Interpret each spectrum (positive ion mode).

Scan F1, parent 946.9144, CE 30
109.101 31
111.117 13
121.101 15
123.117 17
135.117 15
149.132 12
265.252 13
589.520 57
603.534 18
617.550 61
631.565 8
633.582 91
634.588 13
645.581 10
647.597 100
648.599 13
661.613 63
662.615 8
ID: Small ions: 149.132 C11H17+, 135.117 C10H15+, 123.117 C9H15+, 121.101 C9H13+, 111.117 C8H15+, 109.101 C8H13+. The spectrum may be mixed. Retention 21.6 min.

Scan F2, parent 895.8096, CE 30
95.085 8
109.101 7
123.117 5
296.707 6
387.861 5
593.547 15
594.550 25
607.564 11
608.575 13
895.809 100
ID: Best ion formula, uncertain: C57H108NaO5+. Likely class: Glycerolipids. This ion alone may not settle the call. Estimated probability 0.81. The spectrum may be mixed. Retention 21.6 min.
Fragment ions: 95.085: C7H11+; 109.101: C8H13+; 123.117: C9H15+; 593.547: C36H74NaO4+; 895.809: C57H108NaO5+ precursor

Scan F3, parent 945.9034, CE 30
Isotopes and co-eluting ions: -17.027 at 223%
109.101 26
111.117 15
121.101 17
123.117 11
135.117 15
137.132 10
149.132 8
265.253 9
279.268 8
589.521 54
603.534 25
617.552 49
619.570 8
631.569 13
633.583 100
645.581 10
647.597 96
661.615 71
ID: Best ion formula, uncertain: C61H118NO5+. Retention 21.6 min.

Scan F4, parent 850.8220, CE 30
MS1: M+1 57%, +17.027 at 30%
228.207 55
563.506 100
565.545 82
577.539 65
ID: Best ion formula, uncertain: C54H108NO5+. Retention 21.6 min.

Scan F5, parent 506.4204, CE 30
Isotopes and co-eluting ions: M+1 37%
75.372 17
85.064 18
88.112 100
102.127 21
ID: Best ion formula, uncertain: C31H56NO4+. Estimated probability 0.78. Retention 21.6 min.
Fragment ions: 85.064: C5H9O+; 88.112: C5H14N+; 102.127: C6H16N+

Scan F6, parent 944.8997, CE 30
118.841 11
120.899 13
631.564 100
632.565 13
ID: Tentatively 3,4,5-trioctadecoxybenzoic acid, CCCCCCCCCCCCCCCCCCOc1cc(C(=O)O)cc(OCCCCCCCCCCCCCCCCCC)c1OCCCCCCCCCCCCCCCCCC or a related isomer (C61H114O5, [M+NH4]+). Estimated probability 0.52. The spectrum may be mixed. Retention 21.6 min.
Fragment ions: 631.564: C41H75O4+
Ranked candidates for C61H114O5 [M+NH4]+: 3,4,5-trioctadecoxybenzoic acid, CCCCCCCCCCCCCCCCCCOc1cc(C(=O)O)cc(OCCCCCCCCCCCCCCCCCC)c1OCCCCCCCCCCCCCCCCCC (52%); other (48%)

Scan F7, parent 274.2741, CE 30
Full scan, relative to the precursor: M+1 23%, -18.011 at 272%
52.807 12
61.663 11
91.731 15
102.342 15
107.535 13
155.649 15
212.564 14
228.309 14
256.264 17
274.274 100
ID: Best ion formula, uncertain: C16H36NO2+. This ion alone may not settle the call. Retention 21.6 min.

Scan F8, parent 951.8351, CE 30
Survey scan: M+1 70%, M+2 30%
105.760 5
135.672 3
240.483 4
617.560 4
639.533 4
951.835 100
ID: Composition C60H112NaO6+; not identified further. This ion alone may not settle the call. Retention 21.6 min.

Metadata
Species: Caenorhabditis elegans
Instrument: Thermo Orbitrap ID-X Tribrid
Material: whole worms (day 1 adults)
Genotype: osm-8(dr170) mutant
Time: day 1 adult
Method: positive mode lipidomics, C18
Medium: NGM plates with OP50, 51 mM NaCl
This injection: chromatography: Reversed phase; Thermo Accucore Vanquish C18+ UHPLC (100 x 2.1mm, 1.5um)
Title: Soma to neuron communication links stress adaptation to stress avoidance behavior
